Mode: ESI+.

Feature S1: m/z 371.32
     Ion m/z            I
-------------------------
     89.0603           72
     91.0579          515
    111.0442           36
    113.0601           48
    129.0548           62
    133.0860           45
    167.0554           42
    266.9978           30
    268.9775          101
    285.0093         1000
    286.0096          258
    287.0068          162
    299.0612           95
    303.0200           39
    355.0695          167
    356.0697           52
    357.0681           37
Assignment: Reads as siloxane background ion. It comes off at 462 s.

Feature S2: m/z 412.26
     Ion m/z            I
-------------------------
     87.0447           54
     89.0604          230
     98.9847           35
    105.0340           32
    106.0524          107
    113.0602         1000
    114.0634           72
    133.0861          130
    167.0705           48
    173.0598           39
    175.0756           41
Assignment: By mass alone: 113.0602 C6H9O2+, 89.0604 C4H9O2+, 87.0447 C4H7O2+. Formula: undetermined. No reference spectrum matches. It comes off at 464 s.

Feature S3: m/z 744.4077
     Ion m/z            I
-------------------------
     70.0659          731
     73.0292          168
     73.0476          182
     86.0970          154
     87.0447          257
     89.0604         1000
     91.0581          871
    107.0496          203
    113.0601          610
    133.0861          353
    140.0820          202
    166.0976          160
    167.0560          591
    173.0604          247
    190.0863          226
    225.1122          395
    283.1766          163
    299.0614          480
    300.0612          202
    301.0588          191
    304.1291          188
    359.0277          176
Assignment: By mass alone: 140.0820 C6H10N3O+, 113.0601 C6H9O2+, 107.0496 C7H7O+, 89.0604 C4H9O2+, 87.0447 C4H7O2+, 86.0970 C5H12N+, 73.0292 C3H5O2+, 70.0659 C4H8N+. Formula: undetermined. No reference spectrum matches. It comes off at 464 s.

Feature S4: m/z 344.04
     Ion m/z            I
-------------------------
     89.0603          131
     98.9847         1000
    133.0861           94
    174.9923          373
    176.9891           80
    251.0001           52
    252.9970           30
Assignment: By mass alone: 89.0603 C4H9O2+. Formula: undetermined. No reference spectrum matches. It comes off at 465 s.

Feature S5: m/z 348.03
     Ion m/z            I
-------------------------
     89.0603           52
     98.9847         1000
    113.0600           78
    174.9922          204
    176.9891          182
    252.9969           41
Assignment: By mass alone: 113.0600 C6H9O2+, 89.0603 C4H9O2+. Formula: undetermined. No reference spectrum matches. It comes off at 465 s.

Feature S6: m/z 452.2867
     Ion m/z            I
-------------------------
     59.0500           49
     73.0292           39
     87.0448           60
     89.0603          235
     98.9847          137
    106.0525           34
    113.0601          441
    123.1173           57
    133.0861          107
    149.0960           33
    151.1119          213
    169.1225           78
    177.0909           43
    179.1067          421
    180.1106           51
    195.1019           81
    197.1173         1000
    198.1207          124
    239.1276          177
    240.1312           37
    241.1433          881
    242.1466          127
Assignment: By mass alone: 123.1173 C9H15+, 113.0601 C6H9O2+, 89.0603 C4H9O2+, 87.0448 C4H7O2+. Formula: undetermined. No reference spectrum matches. It comes off at 466 s.

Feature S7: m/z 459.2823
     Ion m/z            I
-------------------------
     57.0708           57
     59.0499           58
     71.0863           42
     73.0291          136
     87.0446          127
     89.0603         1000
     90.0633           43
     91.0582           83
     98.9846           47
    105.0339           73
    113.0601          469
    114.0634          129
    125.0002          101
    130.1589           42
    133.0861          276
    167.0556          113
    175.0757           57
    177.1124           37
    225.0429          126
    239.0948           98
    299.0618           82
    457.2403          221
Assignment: By mass alone: 113.0601 C6H9O2+, 89.0603 C4H9O2+, 87.0446 C4H7O2+, 73.0291 C3H5O2+, 59.0499 C3H7O+. Formula: undetermined. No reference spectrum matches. It comes off at 467 s.

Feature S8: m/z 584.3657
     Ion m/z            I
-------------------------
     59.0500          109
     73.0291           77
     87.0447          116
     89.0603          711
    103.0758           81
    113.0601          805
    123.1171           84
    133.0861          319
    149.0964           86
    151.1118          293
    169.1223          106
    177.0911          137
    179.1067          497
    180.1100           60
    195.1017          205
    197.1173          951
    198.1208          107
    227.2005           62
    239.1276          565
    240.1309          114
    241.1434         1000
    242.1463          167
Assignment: By mass alone: 149.0964 C10H13O+, 123.1171 C9H15+, 113.0601 C6H9O2+, 103.0758 C5H11O2+, 89.0603 C4H9O2+, 87.0447 C4H7O2+, 73.0291 C3H5O2+, 59.0500 C3H7O+. Formula: undetermined. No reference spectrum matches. It comes off at 470 s.

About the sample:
Organism: Theonella swinhoei
Acquired on: Q Exactive
Study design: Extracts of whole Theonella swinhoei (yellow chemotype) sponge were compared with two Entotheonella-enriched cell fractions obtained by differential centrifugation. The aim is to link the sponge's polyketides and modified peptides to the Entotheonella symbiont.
Material: whole sponge
Strain: yellow chemotype
Dataset: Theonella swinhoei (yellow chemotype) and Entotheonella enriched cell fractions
